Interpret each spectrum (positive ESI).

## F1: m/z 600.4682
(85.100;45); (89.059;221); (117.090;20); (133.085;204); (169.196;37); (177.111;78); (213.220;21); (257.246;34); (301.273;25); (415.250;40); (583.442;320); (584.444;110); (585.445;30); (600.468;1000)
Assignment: [M+NH4]+ of C30H62O10; a weak lead is Polidocanol, CCCCCCCCCCCCOCCOCCOCCOCCOCCOCCOCCOCCOCCO or something close to it. It comes off at 393 s.
Assigned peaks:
- m/z 85.100 C6H13+
- m/z 89.059 C4H9O2+
- m/z 117.090 C6H13O2+
- m/z 133.085 C6H13O3+
- m/z 177.111 C8H17O4+
- m/z 213.220 C14H29O+
- m/z 257.246 C16H33O2+
- m/z 301.273 C18H37O3+
- m/z 415.250 C18H39O10+
- m/z 600.468 precursor
Candidates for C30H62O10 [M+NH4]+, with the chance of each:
- Polidocanol, CCCCCCCCCCCCOCCOCCOCCOCCOCCOCCOCCOCCOCCO (0.56)
- other (0.44)

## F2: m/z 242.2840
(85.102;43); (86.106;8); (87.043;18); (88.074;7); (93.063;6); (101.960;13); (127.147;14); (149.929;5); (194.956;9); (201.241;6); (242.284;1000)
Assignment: The ion is C16H36N+. It comes off at 403 s.

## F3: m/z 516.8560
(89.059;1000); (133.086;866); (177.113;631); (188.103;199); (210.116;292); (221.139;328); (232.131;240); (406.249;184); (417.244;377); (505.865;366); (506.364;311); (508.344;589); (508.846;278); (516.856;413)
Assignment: Low-mass fragments fit 133.086 C6H13O3+, 89.059 C4H9O2+. Commonly read as 133.086 (polyethylene glycol unit), 89.059 (polyethylene glycol unit), though other structures fit. Formula: undetermined. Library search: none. It comes off at 405 s.

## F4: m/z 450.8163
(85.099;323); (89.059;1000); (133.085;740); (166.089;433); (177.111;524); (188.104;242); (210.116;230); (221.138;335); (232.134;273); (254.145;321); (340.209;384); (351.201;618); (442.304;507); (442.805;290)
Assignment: Low-mass fragments fit 89.059 C4H9O2+. Commonly read as 89.059 (polyethylene glycol unit), though other structures fit. Formula: undetermined. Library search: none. It comes off at 407 s.

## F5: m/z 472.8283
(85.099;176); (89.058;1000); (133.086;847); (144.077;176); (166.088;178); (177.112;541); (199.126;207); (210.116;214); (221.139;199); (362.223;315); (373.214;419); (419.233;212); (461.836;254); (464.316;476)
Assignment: Low-mass fragments fit 133.086 C6H13O3+, 89.058 C4H9O2+. Commonly read as 133.086 (polyethylene glycol unit), 89.058 (polyethylene glycol unit), though other structures fit. Formula: undetermined. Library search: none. It comes off at 406 s.

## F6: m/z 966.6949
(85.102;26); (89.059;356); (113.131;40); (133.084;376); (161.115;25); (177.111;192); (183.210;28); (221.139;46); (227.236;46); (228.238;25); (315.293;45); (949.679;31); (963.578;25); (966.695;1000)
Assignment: Ion C47H100NO18+, likely [M+NH4]+ of C47H96O18; structure open. It comes off at 406 s.
Assigned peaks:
- m/z 85.102 C6H13+
- m/z 89.059 C4H9O2+
- m/z 113.131 C8H17+
- m/z 133.084 C6H13O3+
- m/z 177.111 C8H17O4+
- m/z 183.210 C13H27+
- m/z 221.139 C13H19NO2+•
- m/z 227.236 C15H31O+
- m/z 966.695 precursor
Candidates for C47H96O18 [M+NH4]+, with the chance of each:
- CCCCCCCCCCCCCOCCOCCOCCOCCOCCOCCOCCOCCOCCOCCOCCOCCOCCOCCOCCOCCOCCO (0.29)
- CC(C)CCCCCCCCCCOCCOCCOCCOCCOCCOCCOCCOCCOCCOCCOCCOCCOCCOCCOCCOCCOCCO (0.11)
- other (0.60)

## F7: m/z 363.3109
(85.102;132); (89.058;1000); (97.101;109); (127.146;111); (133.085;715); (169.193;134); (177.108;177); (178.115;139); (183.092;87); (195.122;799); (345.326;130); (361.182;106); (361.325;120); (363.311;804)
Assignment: Ion C20H43O5+, likely [M+H]+ of C20H42O5; structure open. Likely class: Organooxygen compounds. A better scan would help confirm this. It comes off at 399 s.
Assigned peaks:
- m/z 85.102 C6H13+
- m/z 97.101 C7H13+
- m/z 127.146 C9H19+
- m/z 169.193 C12H25+
- m/z 195.122 C8H19O5+
- m/z 363.311 precursor
Candidates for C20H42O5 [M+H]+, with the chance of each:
- 3,6,9,12-Tetraoxatetracosan-1-ol, CCCCCCCCCCCCOCCOCCOCCOCCO (0.30)
- 2-[2-[2-(2-dodecan-2-yloxyethoxy)ethoxy]ethoxy]ethanol, CCCCCCCCCCC(C)OCCOCCOCCOCCO (0.07)
- other (0.63)

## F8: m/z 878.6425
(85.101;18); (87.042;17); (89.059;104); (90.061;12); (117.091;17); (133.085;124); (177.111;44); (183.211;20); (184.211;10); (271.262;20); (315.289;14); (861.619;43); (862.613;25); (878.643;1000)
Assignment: Low-mass fragments fit 117.091 C6H13O2+, 89.059 C4H9O2+, 85.101 C6H13+. Commonly read as 89.059 (polyethylene glycol unit), though other structures fit. Formula: undetermined. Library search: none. It comes off at 407 s.

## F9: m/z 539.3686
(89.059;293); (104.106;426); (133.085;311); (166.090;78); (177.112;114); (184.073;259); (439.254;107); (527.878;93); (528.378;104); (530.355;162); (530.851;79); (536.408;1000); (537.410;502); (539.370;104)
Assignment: Low-mass fragments fit 104.106 C5H14NO+, 89.059 C4H9O2+. Commonly read as 104.106 (choline), 89.059 (polyethylene glycol unit), though other structures fit. Formula: undetermined. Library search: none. It comes off at 404 s.

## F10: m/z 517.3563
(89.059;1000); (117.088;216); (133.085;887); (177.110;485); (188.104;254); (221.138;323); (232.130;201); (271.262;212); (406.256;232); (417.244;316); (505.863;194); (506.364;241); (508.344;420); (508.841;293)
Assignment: Low-mass fragments fit 89.059 C4H9O2+. Commonly read as 89.059 (polyethylene glycol unit), though other structures fit. Formula: undetermined. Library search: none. It comes off at 404 s.

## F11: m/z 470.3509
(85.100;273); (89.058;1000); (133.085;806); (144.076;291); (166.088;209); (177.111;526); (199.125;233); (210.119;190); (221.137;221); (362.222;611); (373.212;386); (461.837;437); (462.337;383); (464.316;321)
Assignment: Low-mass fragments fit 89.058 C4H9O2+, 85.100 C6H13+. Commonly read as 89.058 (polyethylene glycol unit), though other structures fit. Formula: undetermined. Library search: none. It comes off at 406 s.

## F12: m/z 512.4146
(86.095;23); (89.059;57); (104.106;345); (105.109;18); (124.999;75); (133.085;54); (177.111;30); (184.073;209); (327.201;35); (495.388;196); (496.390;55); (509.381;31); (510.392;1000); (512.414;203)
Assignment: Ion formula probably C26H58NO8+. A better scan would help confirm this. It comes off at 395 s.

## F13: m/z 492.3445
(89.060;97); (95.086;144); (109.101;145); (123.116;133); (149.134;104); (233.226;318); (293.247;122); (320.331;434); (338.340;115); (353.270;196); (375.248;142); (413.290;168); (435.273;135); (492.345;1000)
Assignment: Ion formula probably C25H51NO6P+. It comes off at 400 s.
Assigned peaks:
- m/z 95.086 C7H11+
- m/z 109.101 C8H13+
- m/z 123.116 C9H15+
- m/z 233.226 C17H29+
- m/z 293.247 C19H33O2+
- m/z 320.331 C22H42N+
- m/z 338.340 C22H44NO+
- m/z 353.270 C24H35NO+•
- m/z 492.345 precursor

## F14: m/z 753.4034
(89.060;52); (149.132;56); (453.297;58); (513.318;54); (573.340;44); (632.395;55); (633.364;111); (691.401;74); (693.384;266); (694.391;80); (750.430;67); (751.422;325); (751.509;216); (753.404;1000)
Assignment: Mass differences fit C6H12O6 to 573.340. Low-mass fragments fit 149.132 C11H17+, 89.060 C4H9O2+. Commonly read as 89.060 (polyethylene glycol unit), though other structures fit. Formula: undetermined. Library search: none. It comes off at 402 s.

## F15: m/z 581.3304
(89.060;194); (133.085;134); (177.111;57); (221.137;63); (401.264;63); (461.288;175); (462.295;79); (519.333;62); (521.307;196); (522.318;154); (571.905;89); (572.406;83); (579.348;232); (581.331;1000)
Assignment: Ion formula probably C31H49O10+. A better scan would help confirm this. It comes off at 401 s.
Assigned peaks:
- m/z 89.060 C4H9O2+
- m/z 133.085 C6H13O3+
- m/z 177.111 C8H17O4+
- m/z 221.137 C10H21O5+
- m/z 401.264 C25H37O4+
- m/z 461.288 C27H41O6+
- m/z 462.295 C27H42O6+•
- m/z 521.307 C29H45O8+ loss of C2H4O2
- m/z 522.318 C29H46O8+•
- m/z 581.331 precursor

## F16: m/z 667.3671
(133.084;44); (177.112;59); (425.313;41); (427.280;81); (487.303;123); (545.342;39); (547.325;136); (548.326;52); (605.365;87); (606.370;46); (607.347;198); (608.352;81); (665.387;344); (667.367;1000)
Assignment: Mass differences fit C6H12O6 to 487.303. Formula: undetermined. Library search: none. It comes off at 400 s.

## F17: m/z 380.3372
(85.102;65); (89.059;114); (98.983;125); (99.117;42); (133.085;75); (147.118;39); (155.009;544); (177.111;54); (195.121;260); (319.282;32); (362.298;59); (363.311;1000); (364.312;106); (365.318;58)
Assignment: Ion formula probably C20H46NO5+. A better scan would help confirm this. It comes off at 399 s.

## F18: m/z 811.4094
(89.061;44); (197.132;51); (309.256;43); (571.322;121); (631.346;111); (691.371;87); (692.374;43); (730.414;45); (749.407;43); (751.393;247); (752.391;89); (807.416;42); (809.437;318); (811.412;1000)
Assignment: Ion formula probably C41H63O16+. It comes off at 400 s.

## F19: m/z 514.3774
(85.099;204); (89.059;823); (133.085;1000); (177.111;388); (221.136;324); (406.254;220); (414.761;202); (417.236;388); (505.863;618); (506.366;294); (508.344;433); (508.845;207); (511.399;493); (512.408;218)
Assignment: Low-mass fragments fit 89.059 C4H9O2+. Commonly read as 89.059 (polyethylene glycol unit), though other structures fit. Formula: undetermined. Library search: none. It comes off at 404 s.

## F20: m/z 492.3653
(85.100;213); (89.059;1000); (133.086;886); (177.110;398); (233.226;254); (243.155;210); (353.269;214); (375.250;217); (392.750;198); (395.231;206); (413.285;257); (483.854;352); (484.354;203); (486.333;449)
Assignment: Low-mass fragments fit 133.086 C6H13O3+, 89.059 C4H9O2+, 85.100 C6H13+. Commonly read as 133.086 (polyethylene glycol unit), 89.059 (polyethylene glycol unit), though other structures fit. Formula: undetermined. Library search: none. It comes off at 405 s.

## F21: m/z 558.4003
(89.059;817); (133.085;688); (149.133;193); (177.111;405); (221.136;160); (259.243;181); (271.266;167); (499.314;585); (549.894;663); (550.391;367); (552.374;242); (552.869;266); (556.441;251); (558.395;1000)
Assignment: Ion formula probably C30H56NO8+. It comes off at 402 s.

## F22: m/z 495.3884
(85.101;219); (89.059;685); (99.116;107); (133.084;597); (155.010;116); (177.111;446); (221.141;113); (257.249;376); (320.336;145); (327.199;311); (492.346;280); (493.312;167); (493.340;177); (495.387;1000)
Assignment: Ion C26H55O8+, likely [M+H]+ of C26H54O8; structure open. A better scan would help confirm this. It comes off at 396 s.
Assigned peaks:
- m/z 85.101 C6H13+
- m/z 89.059 C4H9O2+
- m/z 99.116 C7H15+
- m/z 133.084 C6H13O3+
- m/z 177.111 C8H17O4+
- m/z 327.199 C14H31O8+
- m/z 495.387 precursor
Candidates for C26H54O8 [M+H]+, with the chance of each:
- Dodecylheptaglycol, CCCCCCCCCCCCOCCOCCOCCOCCOCCOCCOCCO (0.34)
- CCCCCCCCCCCCC(O)COCCOCCOCCOCCOCCOCCO (0.06)
- CCCCCCOCCOCCOCCOCCOCCOCCOCCOCCCCCC (0.03)
- CCCCCCCC(CCCC)OCCOCCOCCOCCOCCOCCOCCO (0.03)
- other (0.54)

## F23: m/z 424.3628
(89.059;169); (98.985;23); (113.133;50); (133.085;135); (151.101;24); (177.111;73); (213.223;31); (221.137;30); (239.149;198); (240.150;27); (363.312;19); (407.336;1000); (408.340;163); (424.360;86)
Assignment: [M+NH4]+ of C22H46O6; probably Laureth-5, CCCCCCCCCCCCOCCOCCOCCOCCOCCO or a near isomer. Likely class: Organooxygen compounds. It comes off at 399 s.
Assigned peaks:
- m/z 239.149 C10H23O6+
- m/z 407.336 C22H47O6+ loss of NH3
- m/z 424.360 precursor
Candidates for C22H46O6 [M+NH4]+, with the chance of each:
- Laureth-5, CCCCCCCCCCCCOCCOCCOCCOCCOCCO (0.80)
- CCCCCCCCC(C)CCOCCOCCOCCOCCOCCO (0.03)
- other (0.17)

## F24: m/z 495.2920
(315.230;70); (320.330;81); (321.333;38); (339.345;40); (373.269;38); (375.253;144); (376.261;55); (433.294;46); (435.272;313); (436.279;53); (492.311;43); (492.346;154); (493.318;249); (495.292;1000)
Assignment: Ion formula probably C25H44NaO8+. A better scan would help confirm this. It comes off at 402 s.

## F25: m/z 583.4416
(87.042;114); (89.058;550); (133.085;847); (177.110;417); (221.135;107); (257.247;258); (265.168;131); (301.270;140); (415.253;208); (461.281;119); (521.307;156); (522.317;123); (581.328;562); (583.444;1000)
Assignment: Low-mass fragments fit 89.058 C4H9O2+. Commonly read as 89.058 (polyethylene glycol unit), though other structures fit. Formula: undetermined. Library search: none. It comes off at 395 s.

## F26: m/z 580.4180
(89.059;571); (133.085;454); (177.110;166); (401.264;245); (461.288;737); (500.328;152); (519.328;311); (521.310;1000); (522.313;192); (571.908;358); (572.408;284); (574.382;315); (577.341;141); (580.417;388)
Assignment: Low-mass fragments fit 89.059 C4H9O2+. Commonly read as 89.059 (polyethylene glycol unit), though other structures fit. Formula: undetermined. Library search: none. It comes off at 402 s.

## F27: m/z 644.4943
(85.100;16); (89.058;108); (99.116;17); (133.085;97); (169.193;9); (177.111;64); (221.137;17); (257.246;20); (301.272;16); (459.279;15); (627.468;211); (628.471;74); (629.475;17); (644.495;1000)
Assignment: [M+NH4]+ of C32H66O11; a weak lead is CCCCCCCCCCCCOCCOCCOCCOCCOCCOCCOCCOCCOCCOCCO or something close to it. Likely class: Organooxygen compounds. It comes off at 393 s.
Assigned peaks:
- m/z 85.100 C6H13+
- m/z 89.058 C4H9O2+
- m/z 99.116 C7H15+
- m/z 133.085 C6H13O3+
- m/z 169.193 C12H25+
- m/z 177.111 C8H17O4+
- m/z 221.137 C10H21O5+
- m/z 257.246 C16H33O2+
- m/z 301.272 C18H37O3+
- m/z 459.279 C20H43O11+
- m/z 627.468 C32H67O11+ loss of NH3
- m/z 644.495 precursor
Candidates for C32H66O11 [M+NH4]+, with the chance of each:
- CCCCCCCCCCCCOCCOCCOCCOCCOCCOCCOCCOCCOCCOCCO (0.52)
- other (0.48)

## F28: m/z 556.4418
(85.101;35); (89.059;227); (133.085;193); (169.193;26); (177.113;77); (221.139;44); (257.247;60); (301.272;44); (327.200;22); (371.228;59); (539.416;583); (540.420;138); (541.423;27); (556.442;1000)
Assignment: [M+NH4]+ of C28H58O9; a weak lead is Octaethylene glycol monododecyl ether, CCCCCCCCCCCCOCCOCCOCCOCCOCCOCCOCCOCCO or something close to it. Likely class: Organooxygen compounds. It comes off at 396 s.
Assigned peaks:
- m/z 85.101 C6H13+
- m/z 89.059 C4H9O2+
- m/z 133.085 C6H13O3+
- m/z 177.113 C11H15NO+•
- m/z 257.247 C16H33O2+
- m/z 301.272 C18H37O3+
- m/z 539.416 C28H59O9+ loss of NH3
- m/z 556.442 precursor
Candidates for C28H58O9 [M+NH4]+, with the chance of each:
- Octaethylene glycol monododecyl ether, CCCCCCCCCCCCOCCOCCOCCOCCOCCOCCOCCOCCO (0.64)
- other (0.36)

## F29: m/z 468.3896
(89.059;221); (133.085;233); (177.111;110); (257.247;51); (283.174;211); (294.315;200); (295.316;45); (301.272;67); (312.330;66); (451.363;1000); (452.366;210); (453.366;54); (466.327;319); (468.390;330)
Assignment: [M+NH4]+ of C24H50O7; a weak lead is Hexaethylene glycol monododecyl ether, CCCCCCCCCCCCOCCOCCOCCOCCOCCOCCO or something close to it. Likely class: Organooxygen compounds. It comes off at 396 s.
Assigned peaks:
- m/z 257.247 C16H33O2+
- m/z 283.174 C12H27O7+
- m/z 451.363 C24H51O7+ loss of NH3
- m/z 468.390 precursor
Candidates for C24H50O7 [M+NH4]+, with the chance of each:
- Hexaethylene glycol monododecyl ether, CCCCCCCCCCCCOCCOCCOCCOCCOCCOCCO (0.69)
- other (0.31)

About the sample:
Sample origin: Homo sapiens
Acquired on: maXis
Study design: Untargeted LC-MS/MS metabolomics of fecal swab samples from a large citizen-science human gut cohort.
Material: feces
Extract: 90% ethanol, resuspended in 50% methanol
Clinical group: unhealthy (not otherwise specified)
Study: AmericanGut3K dataset
